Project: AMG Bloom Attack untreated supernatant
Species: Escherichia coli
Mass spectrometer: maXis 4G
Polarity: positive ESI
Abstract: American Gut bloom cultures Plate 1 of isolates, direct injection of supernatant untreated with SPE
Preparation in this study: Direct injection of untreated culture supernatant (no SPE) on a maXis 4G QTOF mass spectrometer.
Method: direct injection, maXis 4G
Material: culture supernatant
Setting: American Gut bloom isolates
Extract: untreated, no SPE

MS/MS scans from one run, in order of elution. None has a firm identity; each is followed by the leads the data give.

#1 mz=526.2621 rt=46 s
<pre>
  86.097 <21> "C5H12N+"
  110.073 <31>
  147.114 <5>
  187.072 <5> "C7H11N2O4+"
  227.115 <31> "C9H15N4O3+"
  244.166 <13> "C11H22N3O3+"
  341.219 <36>
  342.221 <7>
  437.213 <14> "C19H29N6O6+ (loss of C3H7NO2)"
  508.253 <16> "C22H34N7O7+ (loss of H2O)"
  509.253 <8>
  523.257 <5>
  524.264 <6>
  526.264 <100> "C22H36N7O8+ (precursor)"
</pre>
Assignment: Likely formula C22H35N7O8 ([M+H]+, ion C22H36N7O8+). Class: Polypeptides. A better scan would help confirm this.
Possible structures for C22H35N7O8 [M+H]+ (probability): 0.12 CCC(C)C(NC(=O)CNC(=O)C(N)CCC(=O)O)C(=O)NC(Cc1cnc[nH]1)C(=O)NC(C)C(=O)O (in silico); 0.07 CC(C)CC(NC(=O)CNC(=O)C(N)CCC(=O)O)C(=O)NC(Cc1cnc[nH]1)C(=O)NC(C)C(=O)O; 0.81 not listed

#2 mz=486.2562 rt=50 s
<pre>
  84.044 <4> "C4H6NO+"
  84.080 <11> "C5H10N+"
  86.097 <17> "C5H12N+"
  129.102 <8> "C6H13N2O+"
  130.087 <12> "C6H12NO2+"
  147.113 <16> "C6H15N2O2+"
  181.060 <4>
  199.070 <6>
  203.102 <4> "C8H15N2O4+"
  244.168 <5>
  245.113 <5> "C10H17N2O5+"
  260.198 <13> "C12H26N3O3+"
  313.138 <3>
  486.257 <100> "C21H36N5O8+ (precursor)"
</pre>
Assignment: Tentative composition C21H36N5O8+.

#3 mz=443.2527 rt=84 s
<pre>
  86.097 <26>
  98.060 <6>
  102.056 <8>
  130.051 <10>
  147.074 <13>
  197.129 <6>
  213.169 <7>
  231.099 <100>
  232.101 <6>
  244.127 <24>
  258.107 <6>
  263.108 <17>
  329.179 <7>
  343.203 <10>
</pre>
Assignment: Small ions: 130.051 C5H8NO3+, 102.056 C4H8NO2+, 98.060 C5H8NO+, 86.097 C5H12N+. No confident formula. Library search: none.

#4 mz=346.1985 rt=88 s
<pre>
  84.044 <6> "C4H6NO+"
  84.082 <11> "C5H10N+"
  86.096 <9> "C5H12N+"
  102.052 <6>
  118.085 <8>
  183.113 <8> "C9H15N2O2+ (loss of C6H13NO4)"
  201.126 <36> "C12H15N3+•"
  209.091 <6>
  229.121 <100> "C13H15N3O+•"
  233.124 <6>
  247.133 <12> "C13H17N3O2+•"
  317.084 <14>
  335.092 <42>
  346.200 <13> "C15H28N3O6+ (precursor)"
</pre>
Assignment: Tentative composition C15H28N3O6+. A better scan would help confirm this.
Possible structures for C15H27N3O6 [M+H]+ (probability): 0.09 Glu-Val-Val, CC(C)C(NC(=O)C(NC(=O)C(N)CCC(=O)O)C(C)C)C(=O)O; 0.06 Val-Glu-Val, CC(C)C(N)C(=O)NC(CCC(=O)O)C(=O)NC(C(=O)O)C(C)C; 0.06 Leu-Asp-Val, CC(C)CC(N)C(=O)NC(CC(=O)O)C(=O)NC(C(=O)O)C(C)C; 0.79 not listed

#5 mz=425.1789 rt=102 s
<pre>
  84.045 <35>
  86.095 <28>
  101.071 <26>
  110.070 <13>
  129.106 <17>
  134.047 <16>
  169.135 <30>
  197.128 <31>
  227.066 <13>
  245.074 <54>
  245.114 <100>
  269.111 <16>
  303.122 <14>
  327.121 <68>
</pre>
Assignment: Mass differences fit C6H12O6 to 245.114, C12H20O10 to 101.071. Small ions: 101.071 C4H9N2O+, 84.045 C4H6NO+. No confident formula. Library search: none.

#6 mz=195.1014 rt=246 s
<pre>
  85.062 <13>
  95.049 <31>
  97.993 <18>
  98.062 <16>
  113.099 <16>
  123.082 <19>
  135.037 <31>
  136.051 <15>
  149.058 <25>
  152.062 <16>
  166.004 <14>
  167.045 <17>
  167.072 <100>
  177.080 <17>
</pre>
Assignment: Likely formula C11H14O3 ([M+H]+, ion C11H15O3+).

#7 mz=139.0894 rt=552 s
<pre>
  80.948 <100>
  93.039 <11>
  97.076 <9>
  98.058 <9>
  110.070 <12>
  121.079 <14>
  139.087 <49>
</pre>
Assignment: Mass differences fit H2O to 121.079. No confident formula. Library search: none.

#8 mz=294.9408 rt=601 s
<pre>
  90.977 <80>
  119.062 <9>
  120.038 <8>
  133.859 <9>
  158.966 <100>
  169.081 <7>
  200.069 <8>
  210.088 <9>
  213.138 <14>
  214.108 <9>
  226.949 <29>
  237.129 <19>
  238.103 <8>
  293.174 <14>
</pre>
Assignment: Reads as inorganic or metal-containing ion.
